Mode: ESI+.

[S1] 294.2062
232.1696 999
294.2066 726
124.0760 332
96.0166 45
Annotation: Likely formula C17H27NO3 ([M+H]+, ion C17H28NO3+). Estimated probability 0.81. Observed at 189 s.
Structure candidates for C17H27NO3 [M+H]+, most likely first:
CC(C)Cc1ccc(C(C)C(=O)NCCOCCO)cc1 (0.22)
not listed (0.78)
Assigned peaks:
124.0760: C7H10NO+ (loss of C10H18O2)
232.1696: C15H22NO+ (loss of C2H6O2)
294.2066: precursor

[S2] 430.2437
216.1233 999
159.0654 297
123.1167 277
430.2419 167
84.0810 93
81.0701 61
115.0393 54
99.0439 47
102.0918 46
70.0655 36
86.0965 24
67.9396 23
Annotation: [M+H]+ of C21H35NO8, probably COC(=O)CCC(=O)OCCN1C(C)(C)CC(OC(=O)CCC(=O)OC)CC1(C)C. Class: Carboxylic acids and derivatives. Estimated probability 0.77. Observed at 186 s.
Structure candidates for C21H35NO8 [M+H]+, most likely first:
COC(=O)CCC(=O)OCCN1C(C)(C)CC(OC(=O)CCC(=O)OC)CC1(C)C (0.77)
not listed (0.23)
Assigned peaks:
81.0701: C6H9+
84.0810: C5H10N+ tetrahydropyridinium (piperidine type)
99.0439: C5H7O2+
102.0918: C5H12NO+
115.0393: C5H7O3+ from *C(=O)CCC(=O)OC
123.1167: C9H15+
159.0654: C7H11O4+ from *CCOC(=O)CCC(=O)OC
216.1233: C10H18NO4+
430.2419: precursor

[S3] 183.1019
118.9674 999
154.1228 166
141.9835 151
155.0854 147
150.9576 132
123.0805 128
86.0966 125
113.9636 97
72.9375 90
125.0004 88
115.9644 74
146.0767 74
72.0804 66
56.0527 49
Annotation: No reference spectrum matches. Formula: undetermined. Precursor loses C2H4O2 to 123.0805. By mass alone: 123.0805 C8H11O+, 72.0804 C4H10N+. Observed at 190 s.

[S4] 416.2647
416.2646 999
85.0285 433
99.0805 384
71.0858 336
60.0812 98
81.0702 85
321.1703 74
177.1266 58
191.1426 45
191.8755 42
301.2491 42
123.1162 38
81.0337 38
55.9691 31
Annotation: Tentatively the lipid CAR 14:2;O3 (C21H37NO7, [M+H]+). A better scan would help confirm this. Estimated probability 0.53. Observed at 186 s.
Assigned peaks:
60.0812: C3H10N+
71.0858: C5H11+
81.0337: C5H5O+
81.0702: C6H9+
85.0285: C4H5O2+
99.0805: C6H11O+
123.1162: C9H15+
177.1266: C12H17O+
191.1426: C13H19O+
321.1703: C18H25O5+ (loss of C3H13NO2)
416.2646: precursor

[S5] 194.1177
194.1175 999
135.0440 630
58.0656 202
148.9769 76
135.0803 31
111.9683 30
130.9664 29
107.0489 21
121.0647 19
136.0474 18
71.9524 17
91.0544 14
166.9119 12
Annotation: Tentatively (4-carboxyphenyl)methyl-trimethylazanium, C[N+](C)(C)Cc1ccc(C(=O)O)cc1 (C11H16NO2, [M]+). Estimated probability 0.57. Observed at 189 s.
Structure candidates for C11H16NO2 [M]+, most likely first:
(4-carboxyphenyl)methyl-trimethylazanium, C[N+](C)(C)Cc1ccc(C(=O)O)cc1 (0.57)
(3-carboxyphenyl)methyl-trimethylazanium, C[N+](C)(C)Cc1cccc(C(=O)O)c1 (0.06)
not listed (0.37)
Assigned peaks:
58.0656: C3H8N+ (loss of C8H8O2)
135.0440: C8H7O2+ (loss of C3H9N)
135.0803: C9H11O+ (loss of C2H5NO)
194.1175: precursor

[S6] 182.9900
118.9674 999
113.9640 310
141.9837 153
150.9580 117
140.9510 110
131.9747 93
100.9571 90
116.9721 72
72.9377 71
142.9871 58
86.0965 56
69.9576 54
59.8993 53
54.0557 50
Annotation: Reads as inorganic or metal-containing ion. Estimated probability 0.80. Observed at 184 s.

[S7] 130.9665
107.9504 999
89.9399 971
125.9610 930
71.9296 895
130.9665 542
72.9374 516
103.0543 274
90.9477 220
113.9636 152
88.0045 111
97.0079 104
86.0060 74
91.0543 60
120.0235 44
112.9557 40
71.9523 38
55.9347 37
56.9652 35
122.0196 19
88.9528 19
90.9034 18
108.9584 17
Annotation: Reads as inorganic or metal-containing ion. Estimated probability 0.80. Observed at 187 s.

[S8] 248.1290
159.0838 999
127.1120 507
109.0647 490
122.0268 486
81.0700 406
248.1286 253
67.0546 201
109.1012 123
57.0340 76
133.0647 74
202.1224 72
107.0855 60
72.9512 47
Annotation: Tentative composition C14H18NO3+. Estimated probability 0.68. Observed at 182 s.
Assigned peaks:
57.0340: C3H5O+ (loss of C11H13NO2)
67.0546: C5H7+ (loss of C9H11NO3)
81.0700: C6H9+ (loss of C8H9NO3)
107.0855: C8H11+ (loss of C6H7NO3)
109.0647: C7H9O+ (loss of C7H9NO2)
109.1012: C8H13+ (loss of C6H5NO3)
127.1120: C8H15O+ (loss of C6H3NO2)
133.0647: C9H9O+ (loss of C5H9NO2)
202.1224: C13H16NO+ (loss of CH2O2)
248.1286: precursor

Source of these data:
Source: Mus musculus
MS platform: Q Exactive
Study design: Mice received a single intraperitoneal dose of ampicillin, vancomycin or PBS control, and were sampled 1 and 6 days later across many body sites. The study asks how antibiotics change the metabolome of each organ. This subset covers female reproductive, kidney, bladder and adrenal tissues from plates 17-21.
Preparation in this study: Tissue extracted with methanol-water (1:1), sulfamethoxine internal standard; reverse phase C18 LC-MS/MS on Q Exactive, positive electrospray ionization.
Sample metadata: sex: female; material: kidney; extract: methanol-water (1:1); method: C18 reverse phase, positive ESI, Q Exactive
Title: ABX 3D Mouse Plates 17-21
